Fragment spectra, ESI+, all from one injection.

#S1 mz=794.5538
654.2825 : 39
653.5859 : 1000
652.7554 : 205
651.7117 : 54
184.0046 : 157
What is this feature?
Tentative composition C45H79NO8P+. What was isolated is the M+2 isotope of that ion. Eluted at 53.6 min.

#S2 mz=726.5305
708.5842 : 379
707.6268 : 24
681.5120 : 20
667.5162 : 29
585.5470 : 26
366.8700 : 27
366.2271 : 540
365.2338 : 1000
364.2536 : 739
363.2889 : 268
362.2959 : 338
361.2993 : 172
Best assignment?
Tentative composition C41H75NO7P+. What was isolated is the M+2 isotope of that ion. Eluted at 52.3 min.

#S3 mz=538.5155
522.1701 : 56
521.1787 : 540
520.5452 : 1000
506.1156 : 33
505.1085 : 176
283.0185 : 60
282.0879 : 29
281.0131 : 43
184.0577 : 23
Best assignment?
Tentative composition C34H68NO3+. This ion alone may not settle the call. Some main peaks are unassigned, so the spectrum may be mixed. Eluted at 53.0 min.

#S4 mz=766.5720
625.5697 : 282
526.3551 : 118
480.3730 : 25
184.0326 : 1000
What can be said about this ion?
Tentative composition C44H81NO7P+. Eluted at 52.5 min.

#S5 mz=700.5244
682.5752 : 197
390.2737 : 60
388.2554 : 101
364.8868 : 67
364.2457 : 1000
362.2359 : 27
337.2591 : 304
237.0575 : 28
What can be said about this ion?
The ion is C39H75NO7P+. Class: Glycerophospholipids. A better scan would help confirm this. Eluted at 53.0 min.
Peak assignments: 390.2737 C20H41NO4P+; 364.2457 C21H34NO4+; 337.2591 C20H35NO3+•

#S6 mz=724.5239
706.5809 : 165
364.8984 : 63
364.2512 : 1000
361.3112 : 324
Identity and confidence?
The ion is C41H75NO7P+. Class: Glycerophospholipids. A better scan would help confirm this. Eluted at 52.2 min.

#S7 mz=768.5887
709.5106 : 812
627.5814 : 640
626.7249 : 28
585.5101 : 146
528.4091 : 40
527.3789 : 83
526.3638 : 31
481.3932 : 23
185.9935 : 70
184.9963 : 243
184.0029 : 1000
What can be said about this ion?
Tentative composition C44H83NO7P+. A better scan would help confirm this. Eluted at 52.3 min.
Peak assignments: 627.5814 C39H80O3P+; 585.5101 C38H67NO3+•; 185.9935 C6H5NO4P+

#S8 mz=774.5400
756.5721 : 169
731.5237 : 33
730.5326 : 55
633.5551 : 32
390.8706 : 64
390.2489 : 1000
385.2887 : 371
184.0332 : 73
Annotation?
The ion is C45H77NO7P+. A better scan would help confirm this. Eluted at 52.7 min.

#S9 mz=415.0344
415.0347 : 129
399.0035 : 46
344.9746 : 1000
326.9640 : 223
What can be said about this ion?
Reads as inorganic or metal-containing ion. A better scan would help confirm this. Eluted at 52.0 min.

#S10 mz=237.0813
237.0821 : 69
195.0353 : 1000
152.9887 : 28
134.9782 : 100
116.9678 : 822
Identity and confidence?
Reads as calcium adduct ion (CaC8H21O3S+). Eluted at 53.5 min.

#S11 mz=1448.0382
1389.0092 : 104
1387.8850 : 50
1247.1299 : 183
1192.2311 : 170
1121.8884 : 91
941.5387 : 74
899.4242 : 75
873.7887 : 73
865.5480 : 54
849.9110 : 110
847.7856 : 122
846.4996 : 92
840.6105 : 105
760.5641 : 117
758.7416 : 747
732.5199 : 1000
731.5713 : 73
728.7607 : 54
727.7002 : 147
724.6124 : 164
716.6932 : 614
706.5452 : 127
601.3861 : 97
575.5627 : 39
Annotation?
Tentative composition C82H149N2O14P2+. This ion alone may not settle the call. Some main peaks are unassigned, so the spectrum may be mixed. Eluted at 52.4 min.

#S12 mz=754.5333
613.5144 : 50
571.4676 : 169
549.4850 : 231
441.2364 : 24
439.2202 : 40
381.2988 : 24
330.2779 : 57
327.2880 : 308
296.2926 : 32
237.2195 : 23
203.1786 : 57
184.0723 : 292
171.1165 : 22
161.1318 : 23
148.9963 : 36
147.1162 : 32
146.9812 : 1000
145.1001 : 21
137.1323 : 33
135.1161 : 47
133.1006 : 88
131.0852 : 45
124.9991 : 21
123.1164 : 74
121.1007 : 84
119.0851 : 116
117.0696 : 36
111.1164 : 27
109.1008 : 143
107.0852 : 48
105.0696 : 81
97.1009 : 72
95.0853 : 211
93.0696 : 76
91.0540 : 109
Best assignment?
The ion is C42H77NO8P+. Class: Glycerophospholipids. Eluted at 52.3 min.
Peak assignments: 613.5144 C40H69O4+; 571.4676 C37H63O4+; 549.4850 C35H65O4+; 330.2779 C22H36NO+; 327.2880 C20H39O3+; 203.1786 C15H23+; 184.0723 C5H15NO4P+; 135.1161 C10H15+; 133.1006 C10H13+; 131.0852 C10H11+; 123.1164 C9H15+; 121.1007 C9H13+; 119.0851 C9H11+; 109.1008 C8H13+; 107.0852 C8H11+; 105.0696 C8H9+; 97.1009 C7H13+; 95.0853 C7H11+; 93.0696 C7H9+; 91.0540 C7H7+

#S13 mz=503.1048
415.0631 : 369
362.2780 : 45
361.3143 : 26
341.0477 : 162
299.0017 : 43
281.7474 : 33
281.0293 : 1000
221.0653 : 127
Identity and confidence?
Reads as siloxane background ion. A better scan would help confirm this. Eluted at 52.0 min.

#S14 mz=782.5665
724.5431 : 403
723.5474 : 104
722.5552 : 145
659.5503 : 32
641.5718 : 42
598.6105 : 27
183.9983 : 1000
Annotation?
Tentative composition C44H81NO8P+. Some main peaks are unassigned, so the spectrum may be mixed. Eluted at 52.6 min.

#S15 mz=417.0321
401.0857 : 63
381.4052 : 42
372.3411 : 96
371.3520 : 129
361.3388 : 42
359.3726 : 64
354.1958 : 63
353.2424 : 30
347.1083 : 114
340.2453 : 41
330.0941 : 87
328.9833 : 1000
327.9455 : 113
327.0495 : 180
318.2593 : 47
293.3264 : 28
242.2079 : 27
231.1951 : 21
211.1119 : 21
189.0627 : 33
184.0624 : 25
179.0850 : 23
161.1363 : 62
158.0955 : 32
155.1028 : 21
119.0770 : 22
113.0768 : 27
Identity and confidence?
Reads as inorganic or metal-containing ion. A better scan would help confirm this. Eluted at 52.2 min.

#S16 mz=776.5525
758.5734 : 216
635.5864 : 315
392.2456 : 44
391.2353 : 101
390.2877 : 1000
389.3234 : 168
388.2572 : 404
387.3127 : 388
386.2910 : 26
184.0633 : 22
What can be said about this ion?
The ion is C45H79NO7P+. Class: Glycerophospholipids. A better scan would help confirm this. Eluted at 53.1 min.
Peak assignments: 387.3127 C25H41NO2+•

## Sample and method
Organism or sample type: Mus musculus
Instrument: LTQ Orbitrap Velos Pro
Preparation in this study: Lung homogenized in ammonium bicarbonate; MPLEx chloroform/methanol extraction, lipid (organic) phase analysed by LC-MS/MS on LTQ Orbitrap Velos Pro, positive mode.
Method: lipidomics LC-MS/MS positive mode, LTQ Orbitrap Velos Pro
Material: lung
Time: 2 days
Title: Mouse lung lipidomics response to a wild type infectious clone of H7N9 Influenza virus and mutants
Tags: omics, lipidomics, H7N9
